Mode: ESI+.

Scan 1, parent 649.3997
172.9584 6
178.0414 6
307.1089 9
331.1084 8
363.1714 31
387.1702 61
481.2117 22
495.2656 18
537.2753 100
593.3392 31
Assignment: Neutral losses: C4H8 to 593.3392. Candidate ion formulas, none certain: C40H58O5P+ (score 0.32, explains 77%). Observed at 33.7 min.

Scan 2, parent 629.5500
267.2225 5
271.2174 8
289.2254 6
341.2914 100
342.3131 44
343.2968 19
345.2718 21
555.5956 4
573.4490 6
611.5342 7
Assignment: Best ion formula, uncertain: C41H73O4+. Some main peaks are unassigned, so the spectrum may be mixed. Observed at 33.7 min.

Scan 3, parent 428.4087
185.1579 58
244.2897 3
269.2120 2
270.2778 100 C17H36NO+
271.1333 3
299.2469 2
309.3172 2
341.0261 3
355.2242 2
410.4020 4
Assignment: Best ion formula, uncertain: C26H54NO3+. A better scan would help confirm this. Observed at 33.8 min.

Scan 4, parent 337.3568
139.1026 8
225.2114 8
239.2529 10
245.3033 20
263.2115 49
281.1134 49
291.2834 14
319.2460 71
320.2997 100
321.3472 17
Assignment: Best ion formula, uncertain: C22H45N2+. Some main peaks are unassigned, so the spectrum may be mixed. Observed at 34.0 min.

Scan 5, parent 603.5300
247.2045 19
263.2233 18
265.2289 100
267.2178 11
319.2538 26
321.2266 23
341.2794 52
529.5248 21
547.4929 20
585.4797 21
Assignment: The ion is C39H71O4+. A better scan would help confirm this. Some main peaks are unassigned, so the spectrum may be mixed. Observed at 34.0 min.

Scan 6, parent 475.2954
251.0459 3
307.1088 19 C16H20O4P+
363.1711 41 C20H28O4P+
419.2335 100 C24H36O4P+ loss of C4H8
475.2959 9 C28H44O4P+ (precursor)
Assignment: [M+H]+ of C28H43O4P; best candidate, uncertain: bis(2,4-ditert-butylphenyl) hydrogen phosphate, CC(C)(C)c1ccc(OP(=O)(O)Oc2ccc(C(C)(C)C)cc2C(C)(C)C)c(C(C)(C)C)c1. A better scan would help confirm this. Observed at 34.1 min.
Possible structures for C28H43O4P [M+H]+ (probability): bis(2,4-ditert-butylphenyl) hydrogen phosphate, CC(C)(C)c1ccc(OP(=O)(O)Oc2ccc(C(C)(C)C)cc2C(C)(C)C)c(C(C)(C)C)c1: 54%; something else: 46%

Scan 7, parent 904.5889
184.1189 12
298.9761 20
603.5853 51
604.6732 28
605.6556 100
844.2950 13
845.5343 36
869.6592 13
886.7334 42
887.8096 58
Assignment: Best ion formula, uncertain: C47H87NO13P+. Observed at 34.2 min.

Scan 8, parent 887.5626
282.9641 33
341.2856 4
343.2580 5
605.5945 19
627.5895 100 C39H79O5+
645.6118 3
704.5842 3
756.5650 9
802.6689 4
869.6446 9
Assignment: Ion C45H85NaO13P+, likely [M+Na]+ of C45H85O13P; structure open. A better scan would help confirm this. Observed at 34.3 min.

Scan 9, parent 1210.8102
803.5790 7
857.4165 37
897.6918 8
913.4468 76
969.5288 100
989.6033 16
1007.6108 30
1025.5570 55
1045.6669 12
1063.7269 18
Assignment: Best ion formula, uncertain: C61H109N11NaO12+. A better scan would help confirm this. Observed at 34.4 min.

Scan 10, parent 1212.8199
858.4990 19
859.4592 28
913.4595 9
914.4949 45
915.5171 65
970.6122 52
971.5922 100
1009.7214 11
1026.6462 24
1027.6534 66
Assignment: Best ion formula, uncertain: C61H109N11NaO12+. What was isolated is the M+2 isotope of that ion. Observed at 34.6 min.

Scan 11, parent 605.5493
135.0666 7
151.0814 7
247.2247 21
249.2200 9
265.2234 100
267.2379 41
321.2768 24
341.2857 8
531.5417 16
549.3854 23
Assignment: The ion is C39H73O4+. A better scan would help confirm this. Observed at 34.7 min.

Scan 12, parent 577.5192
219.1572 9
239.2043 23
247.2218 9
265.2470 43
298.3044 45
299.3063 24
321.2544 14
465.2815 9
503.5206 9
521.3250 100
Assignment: Best ion formula, uncertain: C37H69O4+. A better scan would help confirm this. Some main peaks are unassigned, so the spectrum may be mixed. Observed at 34.7 min.

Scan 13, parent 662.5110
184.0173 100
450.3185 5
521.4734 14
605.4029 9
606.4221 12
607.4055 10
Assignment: Best ion formula, uncertain: C36H73NO7P+. A better scan would help confirm this. Observed at 34.8 min.

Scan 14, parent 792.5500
184.0094 67
605.6111 12
606.6205 19
607.5782 100 C43H75O+
608.1892 3
651.5464 9 C40H76O4P+
774.6339 5
Assignment: Best ion formula, uncertain: C45H79NO8P+. A better scan would help confirm this. Observed at 35.0 min.

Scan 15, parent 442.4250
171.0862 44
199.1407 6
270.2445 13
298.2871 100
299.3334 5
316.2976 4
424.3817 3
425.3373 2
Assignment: The ion is C27H56NO3+. Likely class: Fatty Acyls. A better scan would help confirm this. Observed at 35.0 min.

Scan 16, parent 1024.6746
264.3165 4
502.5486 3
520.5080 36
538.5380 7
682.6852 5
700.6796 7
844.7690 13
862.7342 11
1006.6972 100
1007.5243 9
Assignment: Best ion formula, uncertain: C52H98NO18+. Some main peaks are unassigned, so the spectrum may be mixed. Observed at 35.1 min.

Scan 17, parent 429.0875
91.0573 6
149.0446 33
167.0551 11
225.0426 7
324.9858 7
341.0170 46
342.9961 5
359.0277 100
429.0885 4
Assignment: Reads as siloxane background ion. Observed at 35.1 min.

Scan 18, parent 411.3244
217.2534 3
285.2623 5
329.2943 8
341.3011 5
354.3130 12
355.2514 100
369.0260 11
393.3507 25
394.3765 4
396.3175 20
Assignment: Best ion formula, uncertain: C28H43O2+. A better scan would help confirm this. Some main peaks are unassigned, so the spectrum may be mixed. Observed at 35.3 min.

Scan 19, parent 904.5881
308.1019 23
577.7716 10
603.6244 17
605.7220 31
631.6531 8
721.5549 21
845.5920 100 C46H86O11P+ loss of CHNO2
868.7805 8
886.6030 37
887.6736 40
Assignment: Best ion formula, uncertain: C47H87NO13P+. Observed at 35.3 min.

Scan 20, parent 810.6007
184.0074 100
184.9983 8
482.3586 24 C24H53NO6P+
490.3647 6 C26H53NO5P+
625.5344 39
630.6346 26
648.6277 11 C42H82NO3+
669.5692 13
751.6141 6
792.5989 21
Assignment: Best ion formula, uncertain: C46H85NO8P+. Observed at 35.3 min.

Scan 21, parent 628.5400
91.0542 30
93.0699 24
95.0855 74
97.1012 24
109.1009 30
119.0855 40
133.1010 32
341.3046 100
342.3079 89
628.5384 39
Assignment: Fragments with one fitting formula: 133.1010 C10H13+, 119.0855 C9H11+, 109.1009 C8H13+, 97.1012 C7H13+, 95.0855 C7H11+, 93.0699 C7H9+, 91.0542 C7H7+. Commonly read as 91.0542 (benzyl or tropylium), though other structures fit. Observed at 35.4 min.

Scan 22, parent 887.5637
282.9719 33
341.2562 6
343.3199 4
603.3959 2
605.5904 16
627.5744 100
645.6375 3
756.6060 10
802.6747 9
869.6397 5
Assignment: Best ion formula, uncertain: C47H84O13P+. A better scan would help confirm this. Observed at 35.6 min.

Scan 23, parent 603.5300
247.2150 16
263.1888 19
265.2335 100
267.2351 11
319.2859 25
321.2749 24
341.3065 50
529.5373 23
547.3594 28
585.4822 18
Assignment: The ion is C39H71O4+. A better scan would help confirm this. Some main peaks are unassigned, so the spectrum may be mixed. Observed at 35.6 min.

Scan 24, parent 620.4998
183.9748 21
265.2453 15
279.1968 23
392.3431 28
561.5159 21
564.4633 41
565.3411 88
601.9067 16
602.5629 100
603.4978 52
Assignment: The ion is C34H71NO6P+. A better scan would help confirm this. Observed at 35.7 min.

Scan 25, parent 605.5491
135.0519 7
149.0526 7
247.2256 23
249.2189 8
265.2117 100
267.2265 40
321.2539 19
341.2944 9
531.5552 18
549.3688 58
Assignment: The ion is C39H73O4+. A better scan would help confirm this. Some main peaks are unassigned, so the spectrum may be mixed. Observed at 35.8 min.

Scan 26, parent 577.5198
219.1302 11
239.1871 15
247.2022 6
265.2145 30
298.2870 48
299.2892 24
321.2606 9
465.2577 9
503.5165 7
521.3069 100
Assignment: Best ion formula, uncertain: C37H69O4+. A better scan would help confirm this. Observed at 35.8 min.

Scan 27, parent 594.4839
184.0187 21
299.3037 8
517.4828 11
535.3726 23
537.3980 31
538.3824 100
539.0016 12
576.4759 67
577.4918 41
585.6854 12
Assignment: The ion is C32H69NO6P+. A better scan would help confirm this. Some main peaks are unassigned, so the spectrum may be mixed. Observed at 36.1 min.

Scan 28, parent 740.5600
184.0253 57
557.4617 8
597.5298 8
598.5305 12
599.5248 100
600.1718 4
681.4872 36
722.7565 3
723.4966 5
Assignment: Best ion formula, uncertain: C42H79NO7P+. A better scan would help confirm this. Observed at 36.1 min.

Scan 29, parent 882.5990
184.0122 100
283.0249 5
621.5811 4 C40H77O4+
622.6165 21
683.7545 3
697.6225 4
699.6586 3
795.5802 10
864.7565 11
865.6451 5
Assignment: Best ion formula, uncertain: C52H85NO8P+. Observed at 36.2 min.

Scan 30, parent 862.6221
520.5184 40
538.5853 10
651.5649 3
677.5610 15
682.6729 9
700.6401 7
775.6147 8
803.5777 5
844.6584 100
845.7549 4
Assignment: Best ion formula, uncertain: C46H88NO13+. A better scan would help confirm this. Some main peaks are unassigned, so the spectrum may be mixed. Observed at 36.2 min.

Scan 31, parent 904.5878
577.6473 8
603.6191 30
604.7371 11
605.5490 77 C39H73O4+
721.6001 33 C44H81O7+
768.6865 11
817.6826 8
845.5722 100 C45H84NO11P+•
886.7228 31
887.8768 44
Assignment: Best ion formula, uncertain: C47H87NO13P+. A better scan would help confirm this. Observed at 36.3 min.

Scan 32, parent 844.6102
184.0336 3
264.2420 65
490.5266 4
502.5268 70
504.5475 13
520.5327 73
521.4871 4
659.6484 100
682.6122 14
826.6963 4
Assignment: The ion is C46H86NO12+. A better scan would help confirm this. Observed at 36.4 min.

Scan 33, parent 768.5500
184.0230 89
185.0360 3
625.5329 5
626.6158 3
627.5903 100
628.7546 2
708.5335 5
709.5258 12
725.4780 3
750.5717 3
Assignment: Best ion formula, uncertain: C43H79NO8P+. A better scan would help confirm this. Observed at 36.5 min.

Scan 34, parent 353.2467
95.0852 5 C7H11+
119.0489 15 C8H7O+
147.8156 5
194.9530 5
229.7710 4
241.1214 16 C16H17O2+
266.2753 5
297.1844 100 C20H25O2+ loss of C4H8
308.2934 9
335.2077 5
Assignment: Best ion formula, uncertain: C24H33O2+. A better scan would help confirm this. Observed at 36.6 min.

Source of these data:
Organism or sample type: Homo sapiens
Instrument: LTQ Orbitrap Velos
Preparation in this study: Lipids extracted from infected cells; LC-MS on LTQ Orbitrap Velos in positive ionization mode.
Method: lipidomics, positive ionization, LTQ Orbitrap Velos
Time: 36 h post-infection
Treatment: icSARS-CoV infection
Material: cells
Strain: 2B4
Dose: MOI 5
Data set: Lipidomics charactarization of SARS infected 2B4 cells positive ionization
